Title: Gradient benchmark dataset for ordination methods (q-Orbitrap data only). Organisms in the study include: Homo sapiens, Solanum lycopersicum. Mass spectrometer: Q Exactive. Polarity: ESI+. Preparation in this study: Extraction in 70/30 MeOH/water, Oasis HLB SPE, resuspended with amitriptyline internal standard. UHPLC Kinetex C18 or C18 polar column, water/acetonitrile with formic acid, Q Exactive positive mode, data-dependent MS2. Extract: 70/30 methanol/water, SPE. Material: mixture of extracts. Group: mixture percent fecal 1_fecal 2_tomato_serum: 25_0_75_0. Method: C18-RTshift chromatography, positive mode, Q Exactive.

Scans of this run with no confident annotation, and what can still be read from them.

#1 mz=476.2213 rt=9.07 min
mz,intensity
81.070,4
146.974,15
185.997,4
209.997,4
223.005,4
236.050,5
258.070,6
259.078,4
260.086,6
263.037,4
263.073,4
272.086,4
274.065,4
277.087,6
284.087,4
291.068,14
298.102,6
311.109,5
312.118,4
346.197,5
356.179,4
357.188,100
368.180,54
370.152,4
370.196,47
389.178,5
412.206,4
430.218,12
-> Formula candidates: C24H34N3O5S+ (95% of fragment height). The first would be C24H33N3O5S as [M+H]+. Under C24H34N3O5S+: main product ions: 389.178 C22H29O4S+, 357.188 C22H29O2S+, 311.109 C19H19O2S+, 291.068 C15H15O4S+, 274.065 C13H12N3O2S+, 263.073 C14H15O3S+, 263.037 C13H11O4S+, 259.078 C15H15O2S+, 258.070 C13H12N3OS+, 223.005 C10H7O4S+, 146.974 C4H3O4S+, 81.070 C6H9+. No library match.

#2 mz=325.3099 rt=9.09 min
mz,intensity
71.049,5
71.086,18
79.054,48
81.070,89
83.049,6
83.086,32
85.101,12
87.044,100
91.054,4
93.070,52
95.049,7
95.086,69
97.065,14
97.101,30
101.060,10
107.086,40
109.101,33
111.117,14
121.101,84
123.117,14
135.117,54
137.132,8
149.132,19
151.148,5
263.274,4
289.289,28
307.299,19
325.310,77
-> Tentatively the lipid FA 21:1 (C21H40O2, [M+H]+).
Peaks: m/z 71.049 C4H7O+; m/z 71.086 C5H11+; m/z 79.054 C6H7+; m/z 81.070 C6H9+; m/z 83.049 C5H7O+; m/z 83.086 C6H11+; m/z 85.101 C6H13+; m/z 87.044 C4H7O2+; m/z 91.054 C7H7+; m/z 93.070 C7H9+; m/z 95.049 C6H7O+; m/z 95.086 C7H11+; m/z 97.065 C6H9O+; m/z 97.101 C7H13+; m/z 101.060 C5H9O2+; m/z 107.086 C8H11+; m/z 109.101 C8H13+; m/z 111.117 C8H15+; m/z 137.132 C10H17+ (C11H24O2 lost); m/z 149.132 C11H17+ (C10H24O2 lost); m/z 151.148 C11H19+ (C10H22O2 lost); m/z 289.289 C21H37+ (2 H2O lost); m/z 307.299 C21H39O+ (H2O lost); m/z 325.310 C21H41O2+ precursor

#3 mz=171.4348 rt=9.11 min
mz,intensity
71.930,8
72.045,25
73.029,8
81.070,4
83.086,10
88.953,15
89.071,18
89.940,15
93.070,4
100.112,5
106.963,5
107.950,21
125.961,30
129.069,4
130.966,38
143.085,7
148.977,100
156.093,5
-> No confident formula. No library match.

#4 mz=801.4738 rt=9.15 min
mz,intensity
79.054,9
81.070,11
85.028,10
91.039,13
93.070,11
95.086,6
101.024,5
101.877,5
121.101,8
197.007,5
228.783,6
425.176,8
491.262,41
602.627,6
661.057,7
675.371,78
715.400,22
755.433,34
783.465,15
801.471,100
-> Precursor loses H2O to 783.465, C2H6O to 755.433. By mass alone: 95.086 C7H11+, 93.070 C7H9+, 91.039 C3H7O3+, 85.028 C4H5O2+, 81.070 C6H9+, 79.054 C6H7+. No confident formula. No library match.

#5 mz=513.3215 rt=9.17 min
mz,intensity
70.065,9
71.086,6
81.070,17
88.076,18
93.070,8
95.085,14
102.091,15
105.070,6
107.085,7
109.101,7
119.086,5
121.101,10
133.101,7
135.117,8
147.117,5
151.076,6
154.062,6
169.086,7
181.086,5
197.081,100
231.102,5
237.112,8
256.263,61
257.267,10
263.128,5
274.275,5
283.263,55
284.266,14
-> Tentative composition C31H45O6+. Another ion of the same compound would help confirm this.
Peaks: m/z 71.086 C5H11+; m/z 81.070 C6H9+; m/z 93.070 C7H9+; m/z 95.085 C7H11+; m/z 105.070 C8H9+; m/z 107.085 C8H11+; m/z 109.101 C8H13+; m/z 119.086 C9H11+; m/z 151.076 C9H11O2+; m/z 169.086 C9H13O3+; m/z 181.086 C10H13O3+; m/z 197.081 C10H13O4+; m/z 231.102 C14H15O3+; m/z 237.112 C13H17O4+; m/z 263.128 C15H19O4+; m/z 283.263 C18H35O2+

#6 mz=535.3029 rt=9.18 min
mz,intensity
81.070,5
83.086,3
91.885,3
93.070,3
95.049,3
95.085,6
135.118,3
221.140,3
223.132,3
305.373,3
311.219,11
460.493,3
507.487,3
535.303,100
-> Tentative composition C31H44NaO6+. This scan alone may not settle the call.
Peaks: m/z 81.070 C6H9+; m/z 83.086 C6H11+; m/z 93.070 C7H9+; m/z 95.049 C6H7O+; m/z 95.085 C7H11+; m/z 223.132 C13H19O3+; m/z 311.219 C16H32NaO4+; m/z 535.303 C31H44NaO6+ precursor

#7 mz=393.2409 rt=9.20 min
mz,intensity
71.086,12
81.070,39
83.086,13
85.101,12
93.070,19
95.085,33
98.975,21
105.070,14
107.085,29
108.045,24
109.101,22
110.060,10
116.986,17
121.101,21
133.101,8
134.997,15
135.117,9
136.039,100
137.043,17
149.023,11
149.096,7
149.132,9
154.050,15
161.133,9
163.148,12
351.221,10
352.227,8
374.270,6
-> By mass alone: 163.148 C12H19+, 161.133 C12H17+, 154.050 C7H8NO3+, 149.132 C11H17+, 149.096 C10H13O+, 110.060 C6H8NO+, 109.101 C8H13+, 108.045 C6H6NO+, 107.085 C8H11+, 105.070 C8H9+, 95.085 C7H11+, 93.070 C7H9+, 85.101 C6H13+, 83.086 C6H11+, 81.070 C6H9+, 71.086 C5H11+. No confident formula. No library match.

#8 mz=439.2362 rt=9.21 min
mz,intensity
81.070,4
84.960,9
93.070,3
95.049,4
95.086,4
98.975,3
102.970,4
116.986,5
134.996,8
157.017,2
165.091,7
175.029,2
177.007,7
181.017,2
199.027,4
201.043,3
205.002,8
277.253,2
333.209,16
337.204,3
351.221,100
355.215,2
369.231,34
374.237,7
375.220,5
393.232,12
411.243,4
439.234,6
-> Precursor loses CH2O2 to 393.232. By mass alone: 165.091 C10H13O2+. No confident formula. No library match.

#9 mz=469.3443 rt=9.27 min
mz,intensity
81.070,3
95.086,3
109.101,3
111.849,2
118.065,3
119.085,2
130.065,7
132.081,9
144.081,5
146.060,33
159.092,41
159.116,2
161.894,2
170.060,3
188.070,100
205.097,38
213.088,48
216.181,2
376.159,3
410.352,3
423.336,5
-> Tentatively the lipid FA 18:1 amide of tryptophan (C29H44N2O3, [M+H]+).
Peaks: m/z 130.065 C9H8N+; m/z 132.081 C9H10N+; m/z 144.081 C10H10N+; m/z 146.060 C9H8NO+; m/z 159.092 C10H11N2+; m/z 188.070 C11H10NO2+; m/z 205.097 C11H13N2O2+; m/z 423.336 C28H43N2O+ (CH2O2 lost)

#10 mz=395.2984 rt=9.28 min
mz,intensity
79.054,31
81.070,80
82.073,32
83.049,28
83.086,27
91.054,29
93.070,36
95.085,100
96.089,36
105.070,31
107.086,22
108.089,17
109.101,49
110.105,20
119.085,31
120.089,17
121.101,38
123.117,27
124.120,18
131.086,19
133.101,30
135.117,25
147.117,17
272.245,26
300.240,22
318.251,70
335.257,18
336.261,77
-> Likely formula C23H36O4 ([M+NH4]+, ion C23H40NO4+). What was isolated is the M+1 isotope of that ion.

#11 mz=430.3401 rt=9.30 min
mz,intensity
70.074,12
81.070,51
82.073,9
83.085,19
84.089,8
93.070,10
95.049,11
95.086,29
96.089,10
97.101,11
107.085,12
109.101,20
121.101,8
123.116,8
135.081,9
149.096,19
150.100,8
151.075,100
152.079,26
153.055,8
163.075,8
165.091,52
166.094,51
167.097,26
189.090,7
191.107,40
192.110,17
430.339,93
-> Tentative composition C28H45O3+. What was isolated is the M+1 isotope of that ion.

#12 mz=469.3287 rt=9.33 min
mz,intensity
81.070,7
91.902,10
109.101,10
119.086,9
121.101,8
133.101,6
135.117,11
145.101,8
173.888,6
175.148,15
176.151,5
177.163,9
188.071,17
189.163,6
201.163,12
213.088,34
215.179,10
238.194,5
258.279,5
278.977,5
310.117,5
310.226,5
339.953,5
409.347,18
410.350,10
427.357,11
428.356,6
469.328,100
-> Likely formula C28H46O4 ([M+Na]+, ion C28H46NaO4+). Likely class: Prenol lipids. Another ion of the same compound would help confirm this.
Peaks: m/z 81.070 C6H9+; m/z 109.101 C8H13+; m/z 119.086 C9H11+; m/z 145.101 C11H13+; m/z 175.148 C13H19+; m/z 177.163 C13H21+; m/z 189.163 C14H21+; m/z 201.163 C15H21+; m/z 213.088 C12H14NaO2+; m/z 215.179 C16H23+; m/z 310.226 C20H31NaO+•; m/z 469.328 C28H46NaO4+ precursor

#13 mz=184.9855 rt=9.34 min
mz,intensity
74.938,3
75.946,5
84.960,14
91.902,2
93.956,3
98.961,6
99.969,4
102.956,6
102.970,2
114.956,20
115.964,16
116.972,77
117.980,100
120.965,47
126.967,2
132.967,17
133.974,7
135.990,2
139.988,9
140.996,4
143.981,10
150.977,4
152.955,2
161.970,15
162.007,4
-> Reads as inorganic or metal-containing ion.

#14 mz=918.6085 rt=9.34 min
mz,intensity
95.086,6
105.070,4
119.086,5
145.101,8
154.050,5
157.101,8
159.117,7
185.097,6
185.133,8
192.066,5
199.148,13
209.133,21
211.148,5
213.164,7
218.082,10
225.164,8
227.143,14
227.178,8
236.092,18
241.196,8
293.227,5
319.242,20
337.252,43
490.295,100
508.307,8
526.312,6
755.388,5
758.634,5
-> By mass alone: 157.101 C12H13+, 145.101 C11H13+, 95.086 C7H11+. No confident formula. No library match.

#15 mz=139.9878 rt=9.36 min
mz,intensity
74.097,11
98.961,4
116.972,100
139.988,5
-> Reads as inorganic or metal-containing ion.
